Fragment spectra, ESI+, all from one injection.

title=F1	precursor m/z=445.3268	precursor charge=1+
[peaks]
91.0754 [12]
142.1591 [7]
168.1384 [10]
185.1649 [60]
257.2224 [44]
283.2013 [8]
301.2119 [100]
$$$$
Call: Tentative composition C23H45N2O6+. Estimated probability 0.64. Elutes at 4.6 min.
Peak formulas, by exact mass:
  91.0754: C4H11O2+
  142.1591: C9H20N+
  168.1384: C10H18NO+
  185.1649: C10H21N2O+
  257.2224: C14H29N2O2+ (loss of C9H16O4)
  283.2013: C15H27N2O3+ (loss of C8H18O3)
  301.2119: C15H29N2O4+ (loss of C8H16O2)

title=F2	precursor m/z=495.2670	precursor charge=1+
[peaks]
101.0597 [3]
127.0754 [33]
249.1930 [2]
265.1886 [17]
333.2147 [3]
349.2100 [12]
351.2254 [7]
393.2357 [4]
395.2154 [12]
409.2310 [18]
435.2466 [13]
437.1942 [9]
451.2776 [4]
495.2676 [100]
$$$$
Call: Tentative composition C23H40N2NaO8+. Estimated probability 0.51. Elutes at 4.8 min.
Peak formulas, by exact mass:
  101.0597: C5H9O2+
  127.0754: C7H11O2+
  249.1930: C13H26N2NaO+
  265.1886: C13H26N2NaO2+
  333.2147: C17H30N2NaO3+ (loss of C6H10O5)
  349.2100: C17H30N2NaO4+ (loss of C6H10O4)
  351.2254: C17H32N2NaO4+ (loss of C6H8O4)
  393.2357: C19H34N2NaO5+ (loss of C4H6O3)
  395.2154: C18H32N2NaO6+ (loss of C5H8O2)
  409.2310: C19H34N2NaO6+ (loss of C4H6O2)
  435.2466: C21H36N2NaO6+ (loss of C2H4O2)
  451.2776: C22H40N2NaO6+ (loss of CO2)
  495.2676: C23H40N2NaO8+ (precursor)

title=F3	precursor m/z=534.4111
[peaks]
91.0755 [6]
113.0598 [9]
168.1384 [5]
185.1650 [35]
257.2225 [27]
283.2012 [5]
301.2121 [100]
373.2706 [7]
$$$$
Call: Ranked ion formulas (unconfirmed): C27H56N3O7+ (100% of fragment height). Low-mass fragments fit 113.0598 C6H9O2+, 91.0755 C4H11O2+. Elutes at 5.1 min.

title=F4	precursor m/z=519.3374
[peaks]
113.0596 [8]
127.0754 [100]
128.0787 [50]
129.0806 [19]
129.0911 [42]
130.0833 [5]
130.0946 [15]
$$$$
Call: Low-mass fragments fit 129.0911 C7H13O2+, 127.0754 C7H11O2+. Elutes at 5.2 min.

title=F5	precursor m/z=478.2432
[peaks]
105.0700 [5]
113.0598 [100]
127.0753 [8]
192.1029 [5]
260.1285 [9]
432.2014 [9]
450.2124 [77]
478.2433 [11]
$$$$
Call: C25H36NO8+; most likely C25H35NO8 as [M+H]+. No structure assigned. Estimated probability 0.73. Elutes at 5.3 min.
Peak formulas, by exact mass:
  105.0700: C8H9+
  113.0598: C6H9O2+
  127.0753: C7H11O2+
  192.1029: C11H14NO2+
  260.1285: C15H18NO3+
  432.2014: C23H30NO7+ (loss of C2H6O)
  450.2124: C23H32NO8+ (loss of C2H4)
  478.2433: C25H36NO8+ (precursor)

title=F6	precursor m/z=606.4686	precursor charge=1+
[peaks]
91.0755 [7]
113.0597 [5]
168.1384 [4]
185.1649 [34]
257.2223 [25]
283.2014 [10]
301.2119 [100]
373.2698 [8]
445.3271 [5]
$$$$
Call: Ranked ion formulas (unconfirmed): C31H64N3O8+ (100% of fragment height). Low-mass fragments fit 91.0755 C4H11O2+. Elutes at 5.5 min.

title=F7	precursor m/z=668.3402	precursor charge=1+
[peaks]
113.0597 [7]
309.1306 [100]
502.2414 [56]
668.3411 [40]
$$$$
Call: Tentative composition C35H51NNaO10+. This ion alone may not settle the call. Estimated probability 0.89. Elutes at 5.7 min.
Peak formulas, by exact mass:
  113.0597: C6H9O2+
  309.1306: C14H22NaO6+
  668.3411: C35H51NNaO10+ (precursor)

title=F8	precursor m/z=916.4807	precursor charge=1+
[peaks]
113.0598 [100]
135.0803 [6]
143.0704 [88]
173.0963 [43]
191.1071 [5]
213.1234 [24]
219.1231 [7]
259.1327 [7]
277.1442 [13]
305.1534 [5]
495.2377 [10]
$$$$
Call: Low-mass fragments fit 143.0704 C7H11O3+, 113.0598 C6H9O2+. Elutes at 5.7 min.

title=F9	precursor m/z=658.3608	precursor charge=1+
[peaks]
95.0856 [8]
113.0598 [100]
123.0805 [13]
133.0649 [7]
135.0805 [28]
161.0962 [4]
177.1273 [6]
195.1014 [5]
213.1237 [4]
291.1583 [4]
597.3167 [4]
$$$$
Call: Ranked ion formulas (unconfirmed): C36H52NO10+ (92% of fragment height). Low-mass fragments fit 135.0805 C9H11O+, 123.0805 C8H11O+, 113.0598 C6H9O2+, 95.0856 C7H11+. Elutes at 5.8 min.

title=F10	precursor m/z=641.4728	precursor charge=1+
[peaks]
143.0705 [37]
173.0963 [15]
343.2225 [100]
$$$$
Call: Ranked ion formulas (unconfirmed): C35H65N2O8+ (100% of fragment height). Under C35H65N2O8+: fragment formulas: 343.2225 C17H31N2O5+, 173.0963 C12H13O+, 143.0705 C7H11O3+. Elutes at 5.8 min.

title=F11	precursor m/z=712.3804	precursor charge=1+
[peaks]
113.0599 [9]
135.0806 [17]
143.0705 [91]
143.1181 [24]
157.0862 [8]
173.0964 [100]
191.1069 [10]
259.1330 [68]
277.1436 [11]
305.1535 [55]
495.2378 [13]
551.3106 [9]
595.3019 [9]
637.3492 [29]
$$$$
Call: Ranked ion formulas (unconfirmed): C38H54N3O10+ (100% of fragment height). Losses from the precursor: C2H5NO2 to 637.3492. Low-mass fragments fit 157.0862 C8H13O3+, 143.1181 C7H15N2O+, 143.0705 C7H11O3+, 135.0806 C9H11O+, 113.0599 C6H9O2+. Elutes at 5.9 min.

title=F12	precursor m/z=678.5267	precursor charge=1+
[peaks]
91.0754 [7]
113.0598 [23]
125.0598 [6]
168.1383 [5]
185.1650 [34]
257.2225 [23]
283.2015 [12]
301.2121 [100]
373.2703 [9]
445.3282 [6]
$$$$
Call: Low-mass fragments fit 125.0598 C7H9O2+, 113.0598 C6H9O2+, 91.0754 C4H11O2+. Elutes at 5.9 min.

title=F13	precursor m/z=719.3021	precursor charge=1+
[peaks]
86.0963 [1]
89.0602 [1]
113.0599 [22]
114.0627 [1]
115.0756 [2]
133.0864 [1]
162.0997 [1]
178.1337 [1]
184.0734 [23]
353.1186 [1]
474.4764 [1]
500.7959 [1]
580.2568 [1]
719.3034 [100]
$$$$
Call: Ranked ion formulas (unconfirmed): C35H47N2O14+ (74% of fragment height). Low-mass fragments fit 133.0864 C6H13O3+, 115.0756 C6H11O2+, 113.0599 C6H9O2+, 89.0602 C4H9O2+, 86.0963 C5H12N+. Elutes at 6.1 min.

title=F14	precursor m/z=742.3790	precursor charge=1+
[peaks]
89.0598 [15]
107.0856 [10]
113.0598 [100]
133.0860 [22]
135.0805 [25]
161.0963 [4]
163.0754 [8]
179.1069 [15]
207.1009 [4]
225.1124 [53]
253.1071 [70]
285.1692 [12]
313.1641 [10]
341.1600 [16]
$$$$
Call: Ranked ion formulas (unconfirmed): C40H56NO12+ (97% of fragment height). Under C40H56NO12+: assigned ions: 341.1600 C17H25O7+, 313.1641 C16H25O6+, 285.1692 C15H25O5+, 253.1071 C13H17O5+, 225.1124 C12H17O4+, 207.1009 C12H15O3+, 179.1069 C11H15O2+, 163.0754 C10H11O2+, 161.0963 C11H13O+, 135.0805 C9H11O+, 133.0860 C6H13O3+, 113.0598 C6H9O2+, 107.0856 C8H11+, 89.0598 C4H9O2+. Elutes at 6.2 min.

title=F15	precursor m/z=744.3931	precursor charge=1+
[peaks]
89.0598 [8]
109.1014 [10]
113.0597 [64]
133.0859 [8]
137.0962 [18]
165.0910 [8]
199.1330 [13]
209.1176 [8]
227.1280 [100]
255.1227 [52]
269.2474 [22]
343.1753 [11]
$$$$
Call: Ranked ion formulas (unconfirmed): C33H63NO15P+ (100% of fragment height); C40H58NO12+ (100% of fragment height); C35H58N3O14+ (100% of fragment height). Low-mass fragments fit 137.0962 C9H13O+, 113.0597 C6H9O2+, 109.1014 C8H13+, 89.0598 C4H9O2+. Elutes at 6.2 min.

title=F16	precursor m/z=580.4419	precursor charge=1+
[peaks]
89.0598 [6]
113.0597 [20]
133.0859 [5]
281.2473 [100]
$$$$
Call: C30H62NO9+; most likely C30H58O9 as [M+NH4]+. No structure assigned. Estimated probability 0.87. Elutes at 6.2 min.
Peak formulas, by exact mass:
  89.0598: C4H9O2+
  113.0597: C6H9O2+
  133.0859: C6H13O3+
  281.2473: C18H33O2+
Ranked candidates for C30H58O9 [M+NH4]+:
  CCCCCCC=CCCCCCCCC(=O)OCCOCCOCCOCCOCCOCCOCCO (in silico) (0.20)
  none of these (0.80)

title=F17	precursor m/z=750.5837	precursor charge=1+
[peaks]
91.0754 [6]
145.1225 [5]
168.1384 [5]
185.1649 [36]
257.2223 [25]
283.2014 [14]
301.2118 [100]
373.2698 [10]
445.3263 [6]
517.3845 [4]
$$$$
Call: Low-mass fragments fit 168.1384 C10H18NO+, 91.0754 C4H11O2+. Elutes at 6.2 min.

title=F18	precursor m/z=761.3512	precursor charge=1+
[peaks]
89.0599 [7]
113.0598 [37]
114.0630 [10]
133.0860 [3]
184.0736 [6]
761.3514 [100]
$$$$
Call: Low-mass fragments fit 133.0860 C6H13O3+, 113.0598 C6H9O2+, 89.0599 C4H9O2+. Elutes at 6.3 min.

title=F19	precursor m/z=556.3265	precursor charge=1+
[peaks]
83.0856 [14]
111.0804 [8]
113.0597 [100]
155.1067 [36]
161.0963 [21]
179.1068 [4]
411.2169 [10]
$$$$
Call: Ranked ion formulas (unconfirmed): C32H46NO7+ (94% of fragment height). Under C32H46NO7+: assigned ions: 411.2169 C25H31O5+, 179.1068 C11H15O2+, 161.0963 C11H13O+, 155.1067 C9H15O2+, 113.0597 C6H9O2+, 111.0804 C7H11O+, 83.0856 C6H11+. Elutes at 6.5 min.

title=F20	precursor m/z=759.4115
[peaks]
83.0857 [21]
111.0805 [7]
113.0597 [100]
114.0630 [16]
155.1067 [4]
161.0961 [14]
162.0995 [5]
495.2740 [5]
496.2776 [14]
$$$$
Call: Low-mass fragments fit 111.0805 C7H11O+, 83.0857 C6H11+. Elutes at 6.5 min.

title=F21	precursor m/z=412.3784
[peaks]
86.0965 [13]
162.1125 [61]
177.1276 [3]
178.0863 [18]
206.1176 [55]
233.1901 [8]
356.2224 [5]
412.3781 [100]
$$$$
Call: Tentative composition C25H50NO3+. Elutes at 6.6 min.

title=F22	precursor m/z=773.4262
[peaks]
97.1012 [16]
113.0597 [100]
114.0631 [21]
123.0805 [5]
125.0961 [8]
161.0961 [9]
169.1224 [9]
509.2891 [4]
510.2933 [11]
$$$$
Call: Low-mass fragments fit 125.0961 C8H13O+, 123.0805 C8H11O+, 113.0597 C6H9O2+, 97.1012 C7H13+. Elutes at 6.6 min.

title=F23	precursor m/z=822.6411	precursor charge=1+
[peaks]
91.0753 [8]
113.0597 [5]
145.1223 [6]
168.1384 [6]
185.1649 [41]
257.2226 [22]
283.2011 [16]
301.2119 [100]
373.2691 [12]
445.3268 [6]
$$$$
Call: Low-mass fragments fit 168.1384 C10H18NO+, 145.1223 C8H17O2+, 91.0753 C4H11O2+. Elutes at 6.6 min.

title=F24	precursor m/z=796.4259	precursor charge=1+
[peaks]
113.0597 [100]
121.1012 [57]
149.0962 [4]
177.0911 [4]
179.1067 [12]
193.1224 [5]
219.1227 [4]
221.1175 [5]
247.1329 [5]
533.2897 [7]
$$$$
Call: Low-mass fragments fit 121.1012 C9H13+, 113.0597 C6H9O2+. Elutes at 6.8 min.

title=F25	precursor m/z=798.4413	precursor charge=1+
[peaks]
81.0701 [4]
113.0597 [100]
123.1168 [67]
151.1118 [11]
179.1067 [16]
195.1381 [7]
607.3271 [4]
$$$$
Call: Low-mass fragments fit 151.1118 C10H15O+, 123.1168 C9H15+, 113.0597 C6H9O2+. Elutes at 6.8 min.

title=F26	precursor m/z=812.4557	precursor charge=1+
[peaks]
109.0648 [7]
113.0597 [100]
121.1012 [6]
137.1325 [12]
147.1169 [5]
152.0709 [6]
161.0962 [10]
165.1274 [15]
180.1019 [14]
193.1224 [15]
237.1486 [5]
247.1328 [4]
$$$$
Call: Low-mass fragments fit 152.0709 C8H10NO2+, 147.1169 C11H15+, 137.1325 C10H17+, 121.1012 C9H13+, 113.0597 C6H9O2+, 109.0648 C7H9O+. Elutes at 6.9 min.

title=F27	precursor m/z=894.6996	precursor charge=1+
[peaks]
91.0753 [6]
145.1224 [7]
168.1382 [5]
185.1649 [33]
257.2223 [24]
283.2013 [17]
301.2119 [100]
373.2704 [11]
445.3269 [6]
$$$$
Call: Low-mass fragments fit 145.1224 C8H17O2+, 91.0753 C4H11O2+. Elutes at 6.9 min.

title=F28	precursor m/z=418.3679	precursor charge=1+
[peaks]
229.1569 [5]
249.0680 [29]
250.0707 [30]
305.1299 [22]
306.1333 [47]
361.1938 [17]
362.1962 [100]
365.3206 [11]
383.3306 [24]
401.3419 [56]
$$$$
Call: C27H48NO2+; most likely C27H44O2 as [M+NH4]+. No structure assigned. Much of the strong signal is not assigned to this ion. Elutes at 7.3 min.

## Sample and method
Organism or sample type: Homo sapiens
MS platform: Q Exactive
Extract: methanol-water (1:1)
Clinical group: no disease reported
Method: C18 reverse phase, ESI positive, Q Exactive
Material: tooth powder
Dataset: phase2 1000 teeth
Keywords: Teeth, Stains
